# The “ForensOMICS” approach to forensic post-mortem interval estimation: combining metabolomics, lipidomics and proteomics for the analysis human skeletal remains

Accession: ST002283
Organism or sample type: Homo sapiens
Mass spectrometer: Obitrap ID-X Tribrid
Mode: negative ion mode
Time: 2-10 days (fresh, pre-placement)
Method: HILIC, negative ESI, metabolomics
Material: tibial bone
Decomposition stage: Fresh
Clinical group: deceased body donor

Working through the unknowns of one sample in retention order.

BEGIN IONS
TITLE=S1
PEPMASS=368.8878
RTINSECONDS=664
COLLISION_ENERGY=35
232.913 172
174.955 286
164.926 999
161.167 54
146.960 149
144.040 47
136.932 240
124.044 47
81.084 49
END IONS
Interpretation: Likely inorganic or metal-containing ion. Estimated probability 0.80. The spectrum may be mixed.

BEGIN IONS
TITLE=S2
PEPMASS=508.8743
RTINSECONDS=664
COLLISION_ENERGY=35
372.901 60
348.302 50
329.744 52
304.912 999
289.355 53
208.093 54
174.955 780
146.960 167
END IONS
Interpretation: Likely inorganic or metal-containing ion. Estimated probability 0.80.

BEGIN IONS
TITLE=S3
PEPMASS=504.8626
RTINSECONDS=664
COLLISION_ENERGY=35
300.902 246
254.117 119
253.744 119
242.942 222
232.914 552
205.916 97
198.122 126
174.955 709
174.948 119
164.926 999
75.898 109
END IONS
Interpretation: Likely inorganic or metal-containing ion. Estimated probability 0.80.

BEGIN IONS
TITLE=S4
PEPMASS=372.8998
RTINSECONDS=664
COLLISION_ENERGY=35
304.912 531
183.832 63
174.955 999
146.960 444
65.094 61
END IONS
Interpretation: Likely inorganic or metal-containing ion. Estimated probability 0.80.

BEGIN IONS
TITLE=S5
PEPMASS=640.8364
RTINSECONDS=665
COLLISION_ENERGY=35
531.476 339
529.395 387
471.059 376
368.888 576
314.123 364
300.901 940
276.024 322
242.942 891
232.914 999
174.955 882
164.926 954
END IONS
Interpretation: Likely inorganic or metal-containing ion. Estimated probability 0.80.

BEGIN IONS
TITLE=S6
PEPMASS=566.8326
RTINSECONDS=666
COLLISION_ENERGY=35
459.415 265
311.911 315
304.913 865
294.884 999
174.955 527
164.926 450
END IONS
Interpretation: Likely inorganic or metal-containing ion. Estimated probability 0.80.

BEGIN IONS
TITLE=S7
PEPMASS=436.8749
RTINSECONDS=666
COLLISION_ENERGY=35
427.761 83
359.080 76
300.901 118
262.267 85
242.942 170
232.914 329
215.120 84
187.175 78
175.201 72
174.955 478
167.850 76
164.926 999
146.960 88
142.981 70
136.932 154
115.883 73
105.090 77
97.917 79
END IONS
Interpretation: Likely inorganic or metal-containing ion. Estimated probability 0.80.

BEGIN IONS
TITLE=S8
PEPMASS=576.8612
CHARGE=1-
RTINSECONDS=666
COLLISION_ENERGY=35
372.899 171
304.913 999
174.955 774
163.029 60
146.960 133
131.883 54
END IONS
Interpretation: Likely inorganic or metal-containing ion. Estimated probability 0.80.

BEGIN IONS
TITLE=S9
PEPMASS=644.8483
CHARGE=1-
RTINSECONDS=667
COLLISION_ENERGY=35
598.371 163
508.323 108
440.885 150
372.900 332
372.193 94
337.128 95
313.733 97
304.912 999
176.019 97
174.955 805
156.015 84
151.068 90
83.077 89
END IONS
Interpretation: Likely inorganic or metal-containing ion. Estimated probability 0.80.

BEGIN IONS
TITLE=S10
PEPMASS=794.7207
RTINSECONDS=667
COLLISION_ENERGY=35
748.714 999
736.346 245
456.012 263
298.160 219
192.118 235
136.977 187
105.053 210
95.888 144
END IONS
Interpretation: Best ion formula, uncertain: C49H96NO6-. Some main peaks are unassigned, so the spectrum may be mixed.

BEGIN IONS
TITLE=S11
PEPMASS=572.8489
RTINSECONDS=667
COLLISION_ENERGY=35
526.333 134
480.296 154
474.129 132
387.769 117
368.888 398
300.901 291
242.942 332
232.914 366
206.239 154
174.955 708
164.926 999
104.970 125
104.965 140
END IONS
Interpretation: Likely inorganic or metal-containing ion. Estimated probability 0.80.

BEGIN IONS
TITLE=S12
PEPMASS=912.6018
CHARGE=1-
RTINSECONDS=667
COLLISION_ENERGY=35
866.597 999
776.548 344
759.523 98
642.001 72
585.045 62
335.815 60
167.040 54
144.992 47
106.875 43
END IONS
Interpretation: Best ion formula, uncertain: C49H87NO12P-. Another ion of the same compound would help confirm this.

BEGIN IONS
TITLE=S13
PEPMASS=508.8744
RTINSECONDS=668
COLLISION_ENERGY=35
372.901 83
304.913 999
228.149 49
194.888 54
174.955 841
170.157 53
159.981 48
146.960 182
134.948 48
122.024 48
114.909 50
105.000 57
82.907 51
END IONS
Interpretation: Likely inorganic or metal-containing ion. Estimated probability 0.80.

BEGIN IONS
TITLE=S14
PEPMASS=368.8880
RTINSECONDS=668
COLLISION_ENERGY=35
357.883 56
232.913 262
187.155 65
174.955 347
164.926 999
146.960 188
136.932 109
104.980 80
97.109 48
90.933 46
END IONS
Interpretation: Likely inorganic or metal-containing ion. Estimated probability 0.80. The spectrum may be mixed.

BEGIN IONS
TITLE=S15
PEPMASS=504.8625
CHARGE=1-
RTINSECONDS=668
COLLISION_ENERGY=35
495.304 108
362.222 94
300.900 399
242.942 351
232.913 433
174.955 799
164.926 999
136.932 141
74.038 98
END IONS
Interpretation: Likely inorganic or metal-containing ion. Estimated probability 0.80.

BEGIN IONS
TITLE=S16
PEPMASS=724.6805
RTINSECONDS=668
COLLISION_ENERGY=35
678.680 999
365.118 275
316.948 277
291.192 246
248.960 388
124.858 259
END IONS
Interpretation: Probably Cer 44:0;O2, C44H89NO3, as [M+HCOO]-.

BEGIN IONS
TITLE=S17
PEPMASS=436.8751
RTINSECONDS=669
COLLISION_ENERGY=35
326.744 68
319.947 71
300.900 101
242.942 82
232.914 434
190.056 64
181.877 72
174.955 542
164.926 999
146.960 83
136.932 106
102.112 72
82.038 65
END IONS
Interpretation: Likely inorganic or metal-containing ion. Estimated probability 0.80.

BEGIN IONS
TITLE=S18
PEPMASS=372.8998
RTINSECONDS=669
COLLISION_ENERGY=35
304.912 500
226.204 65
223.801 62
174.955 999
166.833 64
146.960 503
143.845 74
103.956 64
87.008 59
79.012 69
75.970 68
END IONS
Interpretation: Likely inorganic or metal-containing ion. Estimated probability 0.80.

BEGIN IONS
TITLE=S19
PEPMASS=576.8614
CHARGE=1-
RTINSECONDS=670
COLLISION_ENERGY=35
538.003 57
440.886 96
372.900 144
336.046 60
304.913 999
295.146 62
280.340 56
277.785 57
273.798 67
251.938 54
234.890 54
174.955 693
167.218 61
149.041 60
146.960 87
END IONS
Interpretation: Likely inorganic or metal-containing ion. Estimated probability 0.80.

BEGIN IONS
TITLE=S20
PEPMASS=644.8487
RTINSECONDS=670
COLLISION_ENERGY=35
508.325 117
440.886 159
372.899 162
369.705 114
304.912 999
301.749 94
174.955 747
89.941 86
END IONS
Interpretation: Likely inorganic or metal-containing ion. Estimated probability 0.80.

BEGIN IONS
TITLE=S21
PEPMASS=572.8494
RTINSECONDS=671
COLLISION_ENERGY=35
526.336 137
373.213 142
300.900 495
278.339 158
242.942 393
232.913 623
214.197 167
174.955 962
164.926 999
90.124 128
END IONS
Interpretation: Likely inorganic or metal-containing ion. Estimated probability 0.80.

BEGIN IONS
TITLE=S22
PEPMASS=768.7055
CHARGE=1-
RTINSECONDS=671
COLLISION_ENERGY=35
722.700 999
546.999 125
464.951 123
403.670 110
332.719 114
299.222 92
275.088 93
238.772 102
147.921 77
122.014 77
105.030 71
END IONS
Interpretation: Best ion formula, uncertain: C47H94NO6-. Estimated probability 0.75.
Fragment ions: 299.222: C17H31O4- | 722.700: C46H92NO4-
